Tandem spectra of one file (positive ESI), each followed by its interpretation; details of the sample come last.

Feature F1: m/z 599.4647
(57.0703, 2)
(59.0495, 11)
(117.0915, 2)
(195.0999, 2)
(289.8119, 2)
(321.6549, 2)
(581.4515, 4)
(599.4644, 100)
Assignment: Low-mass fragments fit 117.0915 C6H13O2+, 59.0495 C3H7O+, 57.0703 C4H9+. Candidate ion formulas, none certain: C36H64NaO5+ (76% of fragment height). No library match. Observed at 9.3 min.

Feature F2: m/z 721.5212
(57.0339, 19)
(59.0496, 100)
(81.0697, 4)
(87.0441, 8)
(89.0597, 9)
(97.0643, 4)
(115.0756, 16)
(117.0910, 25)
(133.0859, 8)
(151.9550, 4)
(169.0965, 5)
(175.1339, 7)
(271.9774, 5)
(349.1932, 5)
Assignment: Ion formula probably C40H74NaO9+. This ion alone may not settle the call. Observed at 9.3 min.
Peak assignments: 117.0910 C6H13O2+; 115.0756 C6H11O2+; 97.0643 C6H9O+; 87.0441 C4H7O2+; 81.0697 C6H9+; 59.0496 C3H7O+; 57.0339 C3H5O+

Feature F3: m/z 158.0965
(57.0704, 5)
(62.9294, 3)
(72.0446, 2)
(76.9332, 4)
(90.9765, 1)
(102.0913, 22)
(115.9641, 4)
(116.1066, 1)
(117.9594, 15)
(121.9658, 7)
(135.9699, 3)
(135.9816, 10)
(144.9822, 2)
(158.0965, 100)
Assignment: Low-mass fragments fit 57.0704 C4H9+. No formula scored well. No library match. Observed at 9.3 min.

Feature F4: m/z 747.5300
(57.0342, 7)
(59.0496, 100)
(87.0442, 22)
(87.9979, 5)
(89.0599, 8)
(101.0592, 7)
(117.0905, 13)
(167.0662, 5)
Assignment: Low-mass fragments fit 89.0599 C4H9O2+, 87.0442 C4H7O2+, 59.0496 C3H7O+, 57.0342 C3H5O+. Candidate ion formulas, none certain: C46H71N2O6+ (93% of fragment height). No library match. Observed at 9.3 min.

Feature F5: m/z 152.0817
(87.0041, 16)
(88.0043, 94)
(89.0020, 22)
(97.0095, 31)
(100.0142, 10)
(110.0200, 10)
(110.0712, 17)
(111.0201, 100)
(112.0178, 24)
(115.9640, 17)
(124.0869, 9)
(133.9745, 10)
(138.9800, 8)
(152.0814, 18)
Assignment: Ion formula probably C7H10N3O+. This scan alone may not settle the call. Much of the strong signal is not assigned to this ion. Observed at 9.3 min.

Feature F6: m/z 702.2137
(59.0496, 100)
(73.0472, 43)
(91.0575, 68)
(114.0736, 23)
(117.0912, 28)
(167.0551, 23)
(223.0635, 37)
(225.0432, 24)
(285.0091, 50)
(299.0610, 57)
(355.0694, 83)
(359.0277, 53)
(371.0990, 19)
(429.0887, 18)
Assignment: Reads as siloxane background ion. Observed at 9.3 min.

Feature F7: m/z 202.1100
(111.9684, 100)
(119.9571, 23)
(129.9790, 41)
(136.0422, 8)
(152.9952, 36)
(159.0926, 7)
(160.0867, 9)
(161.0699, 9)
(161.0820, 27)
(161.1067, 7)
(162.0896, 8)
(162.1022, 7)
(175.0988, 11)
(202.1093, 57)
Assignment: Mass differences fit HCN to 175.0988. Low-mass fragments fit 161.1067 C10H13N2+, 161.0820 C8H9N4+, 160.0867 C9H10N3+. No formula scored well. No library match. Observed at 9.3 min.

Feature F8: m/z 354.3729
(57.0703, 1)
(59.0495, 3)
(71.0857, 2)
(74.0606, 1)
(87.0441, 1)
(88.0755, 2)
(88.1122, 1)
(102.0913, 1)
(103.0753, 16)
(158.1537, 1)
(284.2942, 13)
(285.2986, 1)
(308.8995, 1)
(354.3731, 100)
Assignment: The ion is C23H48NO+. Observed at 9.3 min.
Peak assignments: 354.3731 C23H48NO+ (precursor); 284.2942 C18H38NO+ (loss of C5H10); 158.1537 C9H20NO+; 88.1122 C5H14N+; 88.0755 C4H10NO+; 71.0857 C5H11+; 59.0495 C3H7O+

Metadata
Source: Mus musculus
Mass spectrometer: Q Exactive
Strain: C57BL/6N
Treatment: control (no sleep deprivation)
Extract: methanol-water (4:1)
Method: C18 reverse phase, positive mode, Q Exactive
Health: healthy
Material: serum
Project: ONR Primary - plasma
